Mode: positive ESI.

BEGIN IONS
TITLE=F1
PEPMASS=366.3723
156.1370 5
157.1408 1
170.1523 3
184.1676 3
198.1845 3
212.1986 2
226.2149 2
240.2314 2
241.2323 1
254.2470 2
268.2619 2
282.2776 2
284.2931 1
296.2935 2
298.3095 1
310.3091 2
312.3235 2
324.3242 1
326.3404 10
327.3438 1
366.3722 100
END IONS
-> Tentatively N-pentylnonadec-9-enamide, CCCCCCCCCC=CCCCCCCCC(=O)NCCCCC or a related isomer (C24H47NO, [M+H]+). Class: Fatty Acyls. Eluted at 6.6 min.
Peak formulas, by exact mass: 156.1370 C9H18NO+; 170.1523 C10H20NO+; 184.1676 C11H22NO+; 198.1845 C12H24NO+; 212.1986 C13H26NO+; 226.2149 C14H28NO+; 240.2314 C15H30NO+; 254.2470 C16H32NO+; 268.2619 C17H34NO+; 282.2776 C18H36NO+; 284.2931 C18H38NO+; 296.2935 C19H38NO+; 298.3095 C19H40NO+; 310.3091 C20H40NO+; 312.3235 C20H42NO+; 324.3242 C21H42NO+; 326.3404 C21H44NO+; 366.3722 C24H48NO+ precursor

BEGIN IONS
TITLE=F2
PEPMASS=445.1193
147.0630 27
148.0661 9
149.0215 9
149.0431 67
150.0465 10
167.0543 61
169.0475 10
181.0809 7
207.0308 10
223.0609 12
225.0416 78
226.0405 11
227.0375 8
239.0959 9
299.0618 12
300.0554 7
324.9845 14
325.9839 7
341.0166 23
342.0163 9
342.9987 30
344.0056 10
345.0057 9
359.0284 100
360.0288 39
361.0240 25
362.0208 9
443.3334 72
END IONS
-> Likely siloxane background ion. This scan alone may not settle the call. Eluted at 6.4 min.

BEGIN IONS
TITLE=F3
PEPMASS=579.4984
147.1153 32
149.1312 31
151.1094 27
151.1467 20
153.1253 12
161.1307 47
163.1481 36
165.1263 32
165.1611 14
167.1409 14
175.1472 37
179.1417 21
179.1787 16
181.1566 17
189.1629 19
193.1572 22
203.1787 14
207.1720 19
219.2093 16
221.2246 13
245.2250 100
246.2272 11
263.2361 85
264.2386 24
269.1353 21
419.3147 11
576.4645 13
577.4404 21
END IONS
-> Tentatively CCCCCCC(O)CC=CCCCCCCCC(=O)OC(CC=CCCCCCCCC(=O)O)CCCCCC or a related isomer (C36H66O5, [M+H]+). Class: Fatty Acyls. Eluted at 6.4 min.
Candidates for C36H66O5 [M+H]+, with the chance of each: CCCCCCC(O)CC=CCCCCCCCC(=O)OC(CC=CCCCCCCCC(=O)O)CCCCCC 0.10; CCCCCCC(CC=CCCCCCCCC(=O)O)OC(CC=CCCCCCCCC(=O)O)CCCCCC 0.07; CCCCCC=CCC(CCCCCCCCC(=O)O)OC(CC=CCCCCC)CCCCCCCCC(=O)O 0.05; 10-[(Z)-10-hydroxyoctadec-12-enoyl]oxyoctadec-12-enoic acid, CCCCCC=CCC(O)CCCCCCCCC(=O)OC(CC=CCCCCC)CCCCCCCCC(=O)O 0.04; CCCCCC=CCCC(CCCCCCCC(=O)O)OC(CCC=CCCCCC)CCCCCCCC(=O)O 0.03; none of these 0.71
Peak formulas, by exact mass: 147.1153 C11H15+; 149.1312 C11H17+; 151.1467 C11H19+; 153.1253 C10H17O+; 161.1307 C12H17+; 165.1263 C11H17O+; 167.1409 C11H19O+; 175.1472 C13H19+; 179.1417 C12H19O+; 179.1787 C13H23+; 181.1566 C12H21O+; 189.1629 C14H21+; 193.1572 C13H21O+; 203.1787 C15H23+; 207.1720 C14H23O+; 219.2093 C16H27+; 221.2246 C16H29+; 245.2250 C18H29+; 263.2361 C18H31O+; 269.1353 C14H21O5+

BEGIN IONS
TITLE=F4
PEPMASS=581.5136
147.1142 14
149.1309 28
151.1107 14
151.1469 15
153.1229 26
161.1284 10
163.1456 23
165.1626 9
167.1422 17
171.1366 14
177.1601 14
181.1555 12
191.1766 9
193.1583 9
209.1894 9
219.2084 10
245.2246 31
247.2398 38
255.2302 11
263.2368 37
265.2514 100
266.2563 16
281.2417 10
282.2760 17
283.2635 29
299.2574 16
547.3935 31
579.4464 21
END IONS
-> Ion C36H69O5+, likely [M+H]+ of C36H68O5; structure open. Class: Fatty Acyls. Eluted at 6.7 min.
Candidates for C36H68O5 [M+H]+, with the chance of each: 12-(12-hydroxyoctadecanoyloxy)octadec-9-enoic acid, CCCCCCC(O)CCCCCCCCCCC(=O)OC(CC=CCCCCCCCC(=O)O)CCCCCC 0.12; [(Z,12R)-12-hydroxyoctadec-9-enoyl] 12-hydroxyoctadecanoate, CCCCCCC(O)CC=CCCCCCCCC(=O)OC(=O)CCCCCCCCCCC(O)CCCCCC 0.05; 10-[(E)-17-carboxyheptadec-6-en-9-yl]oxyoctadecanoic acid, CCCCCC=CCC(CCCCCCCCC(=O)O)OC(CCCCCCCC)CCCCCCCCC(=O)O 0.04; none of these 0.79
Peak formulas, by exact mass: 149.1309 C11H17+; 151.1107 C10H15O+; 151.1469 C11H19+; 165.1626 C12H21+; 167.1422 C11H19O+; 171.1366 C10H19O2+; 193.1583 C13H21O+; 209.1894 C14H25O+; 219.2084 C16H27+; 245.2246 C18H29+; 247.2398 C18H31+; 255.2302 C16H31O2+; 265.2514 C18H33O+; 299.2574 C18H35O3+

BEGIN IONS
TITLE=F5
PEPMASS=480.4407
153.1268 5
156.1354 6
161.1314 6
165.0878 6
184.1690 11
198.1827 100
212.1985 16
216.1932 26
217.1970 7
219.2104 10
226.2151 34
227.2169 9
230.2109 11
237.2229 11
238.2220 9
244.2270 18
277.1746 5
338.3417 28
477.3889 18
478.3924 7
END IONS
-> Tentative composition C30H58NO3+. This scan alone may not settle the call. Eluted at 6.9 min.

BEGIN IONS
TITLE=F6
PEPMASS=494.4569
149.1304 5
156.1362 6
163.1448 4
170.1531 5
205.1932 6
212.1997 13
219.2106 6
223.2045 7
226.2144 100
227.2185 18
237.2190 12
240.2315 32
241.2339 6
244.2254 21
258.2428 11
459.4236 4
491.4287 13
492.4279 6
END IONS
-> Tentative composition C31H60NO3+. Eluted at 6.8 min.
Peak formulas, by exact mass: 149.1304 C11H17+; 156.1362 C9H18NO+; 170.1531 C10H20NO+; 205.1932 C15H25+; 212.1997 C13H26NO+; 223.2045 C15H27O+; 226.2144 C14H28NO+; 237.2190 C16H29O+; 240.2315 C15H30NO+; 244.2254 C14H30NO2+

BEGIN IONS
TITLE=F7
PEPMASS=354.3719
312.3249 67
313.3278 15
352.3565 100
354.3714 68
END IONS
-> Ion C23H48NO+, likely [M+H]+ of C23H47NO; structure open. Eluted at 6.5 min.

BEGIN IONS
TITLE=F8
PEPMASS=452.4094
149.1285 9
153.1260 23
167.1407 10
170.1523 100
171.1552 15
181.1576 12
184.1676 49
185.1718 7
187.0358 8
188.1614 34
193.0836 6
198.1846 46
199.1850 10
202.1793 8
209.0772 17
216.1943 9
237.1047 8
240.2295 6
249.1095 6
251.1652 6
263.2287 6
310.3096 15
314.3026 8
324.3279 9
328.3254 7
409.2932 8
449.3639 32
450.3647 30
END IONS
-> Tentative composition C28H54NO3+. Eluted at 6.4 min.
Candidates, with the chance of each: CCCCCCC=CCC(CCCCCCCCCCC)OC(=O)C(CC(C)C)NC=O as [M+H]+ 0.22; C=CC(C)(O)C(CC=C(C)C)OC(=O)CCCCCCCC=CCCCCCCCC as [M+NH4]+ 0.04; none of these 0.74
Peak formulas, by exact mass: 153.1260 C10H17O+; 170.1523 C10H20NO+; 181.1576 C12H21O+; 184.1676 C11H22NO+; 198.1846 C12H24NO+; 202.1793 C11H24NO2+; 216.1943 C12H26NO2+; 240.2295 C15H30NO+; 310.3096 C20H40NO+; 314.3026 C19H40NO2+

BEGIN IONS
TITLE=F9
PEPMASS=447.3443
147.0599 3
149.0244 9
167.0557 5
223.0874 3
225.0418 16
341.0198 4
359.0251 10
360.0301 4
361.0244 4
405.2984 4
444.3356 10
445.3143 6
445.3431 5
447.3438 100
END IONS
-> Likely siloxane background ion. Eluted at 6.7 min.

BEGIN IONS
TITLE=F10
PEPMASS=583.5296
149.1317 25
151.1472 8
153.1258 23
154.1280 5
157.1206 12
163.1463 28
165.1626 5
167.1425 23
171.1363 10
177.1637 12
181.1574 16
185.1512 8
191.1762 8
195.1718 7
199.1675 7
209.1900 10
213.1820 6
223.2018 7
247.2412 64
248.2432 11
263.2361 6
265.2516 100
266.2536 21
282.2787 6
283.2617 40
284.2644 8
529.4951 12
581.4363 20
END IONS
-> Tentatively 12-(12-hydroxyoctadecanoyloxy)octadecanoic acid, CCCCCCC(O)CCCCCCCCCCC(=O)OC(CCCCCC)CCCCCCCCCCC(=O)O or a related isomer (C36H70O5, [M+H]+). Eluted at 6.9 min.
Candidates for C36H70O5 [M+H]+, with the chance of each: 12-(12-hydroxyoctadecanoyloxy)octadecanoic acid, CCCCCCC(O)CCCCCCCCCCC(=O)OC(CCCCCC)CCCCCCCCCCC(=O)O 0.23; 12-(7-hydroxyoctadecanoyloxy)octadecanoic acid, CCCCCCCCCCCC(O)CCCCCC(=O)OC(CCCCCC)CCCCCCCCCCC(=O)O 0.08; 2-(12-hydroxyoctadecanoyloxy)octadecanoic acid, CCCCCCCCCCCCCCCCC(OC(=O)CCCCCCCCCCC(O)CCCCCC)C(=O)O 0.08; 2-(18-hydroxyoctadecanoyloxy)octadecanoic acid, CCCCCCCCCCCCCCCCC(OC(=O)CCCCCCCCCCCCCCCCCO)C(=O)O 0.04; none of these 0.57
Peak formulas, by exact mass: 149.1317 C11H17+; 151.1472 C11H19+; 153.1258 C10H17O+; 157.1206 C9H17O2+; 163.1463 C12H19+; 165.1626 C12H21+; 167.1425 C11H19O+; 171.1363 C10H19O2+; 181.1574 C12H21O+; 199.1675 C12H23O2+; 247.2412 C18H31+; 263.2361 C18H31O+; 265.2516 C18H33O+; 283.2617 C18H35O2+; 529.4951 C36H65O2+

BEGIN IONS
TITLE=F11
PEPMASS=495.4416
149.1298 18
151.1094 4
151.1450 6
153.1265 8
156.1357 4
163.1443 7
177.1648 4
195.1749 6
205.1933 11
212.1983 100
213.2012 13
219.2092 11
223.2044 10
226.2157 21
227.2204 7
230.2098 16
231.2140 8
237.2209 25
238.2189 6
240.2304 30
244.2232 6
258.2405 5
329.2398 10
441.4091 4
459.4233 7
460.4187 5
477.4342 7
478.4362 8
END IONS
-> The ion is C31H59O4+. Much of the strong signal is not assigned to this ion. Eluted at 6.9 min.

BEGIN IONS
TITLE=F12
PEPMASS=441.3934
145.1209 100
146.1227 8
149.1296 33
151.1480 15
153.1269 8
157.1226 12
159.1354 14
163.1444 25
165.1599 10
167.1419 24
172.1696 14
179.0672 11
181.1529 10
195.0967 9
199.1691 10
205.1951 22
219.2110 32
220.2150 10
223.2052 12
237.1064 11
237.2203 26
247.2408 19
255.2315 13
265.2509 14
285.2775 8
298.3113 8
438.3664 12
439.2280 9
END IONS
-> The ion is C27H53O4+. This scan alone may not settle the call. Eluted at 6.7 min.

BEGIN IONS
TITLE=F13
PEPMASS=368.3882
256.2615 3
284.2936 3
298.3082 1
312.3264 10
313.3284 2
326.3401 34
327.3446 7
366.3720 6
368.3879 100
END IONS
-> The ion is C24H50NO+. This scan alone may not settle the call. Eluted at 6.8 min.
Peak formulas, by exact mass: 256.2615 C16H34NO+; 284.2936 C18H38NO+; 298.3082 C19H40NO+; 326.3401 C21H44NO+; 368.3879 C24H50NO+ precursor

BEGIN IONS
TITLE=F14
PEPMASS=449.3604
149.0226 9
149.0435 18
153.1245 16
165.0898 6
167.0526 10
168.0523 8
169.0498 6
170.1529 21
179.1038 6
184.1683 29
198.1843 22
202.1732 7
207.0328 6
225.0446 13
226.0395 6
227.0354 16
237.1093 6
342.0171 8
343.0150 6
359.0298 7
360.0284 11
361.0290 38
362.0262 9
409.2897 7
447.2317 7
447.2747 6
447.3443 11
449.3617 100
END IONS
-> By mass alone: 170.1529 C10H20NO+, 149.0435 C5H9O5+. Eluted at 6.4 min.

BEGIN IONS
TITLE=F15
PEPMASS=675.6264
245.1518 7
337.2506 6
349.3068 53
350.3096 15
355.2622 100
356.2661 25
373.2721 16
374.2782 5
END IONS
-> Tentative composition C42H84NaO4+. Eluted at 6.9 min.

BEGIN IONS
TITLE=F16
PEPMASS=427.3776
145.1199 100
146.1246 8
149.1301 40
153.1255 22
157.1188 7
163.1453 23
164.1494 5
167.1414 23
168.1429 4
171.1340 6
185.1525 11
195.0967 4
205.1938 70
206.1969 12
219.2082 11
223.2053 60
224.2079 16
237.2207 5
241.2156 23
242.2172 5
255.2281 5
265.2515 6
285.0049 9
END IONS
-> Tentative composition C26H51O4+. This scan alone may not settle the call. Eluted at 6.7 min.

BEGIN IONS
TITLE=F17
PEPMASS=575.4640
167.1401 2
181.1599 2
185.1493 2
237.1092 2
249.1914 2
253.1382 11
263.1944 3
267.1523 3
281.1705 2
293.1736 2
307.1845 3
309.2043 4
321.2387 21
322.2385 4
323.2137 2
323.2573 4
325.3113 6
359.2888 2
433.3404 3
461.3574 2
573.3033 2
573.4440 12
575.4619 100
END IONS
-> Tentative composition C36H63O5+. This scan alone may not settle the call. Eluted at 6.7 min.

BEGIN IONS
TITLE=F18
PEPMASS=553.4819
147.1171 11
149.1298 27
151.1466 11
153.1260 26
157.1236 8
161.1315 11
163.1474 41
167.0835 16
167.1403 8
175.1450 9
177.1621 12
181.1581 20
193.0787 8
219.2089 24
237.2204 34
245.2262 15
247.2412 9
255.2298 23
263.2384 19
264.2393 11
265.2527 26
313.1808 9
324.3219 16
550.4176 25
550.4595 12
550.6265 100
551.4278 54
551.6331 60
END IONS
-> By mass alone: 163.1474 C12H19+, 161.1315 C12H17+, 151.1466 C11H19+. Eluted at 6.7 min.

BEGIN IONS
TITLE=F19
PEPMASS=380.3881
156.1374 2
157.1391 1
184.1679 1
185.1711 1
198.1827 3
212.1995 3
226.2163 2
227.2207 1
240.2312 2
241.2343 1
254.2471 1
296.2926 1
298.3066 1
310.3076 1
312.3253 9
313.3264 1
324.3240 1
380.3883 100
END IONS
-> Precursor loses C4H8 to 324.3240. By mass alone: 156.1374 C9H18NO+. Eluted at 6.6 min.

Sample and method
MS platform: maXis
Study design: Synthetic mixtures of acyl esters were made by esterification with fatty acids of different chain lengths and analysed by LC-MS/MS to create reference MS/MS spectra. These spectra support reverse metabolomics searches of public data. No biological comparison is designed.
Material: synthetic acyl ester mixture with fatty acid C18:0
Method: LC-MS/MS, maXis Q-ToF, positive mode
Run type: standard
Data set: Synthetic mixtures of acyl esters
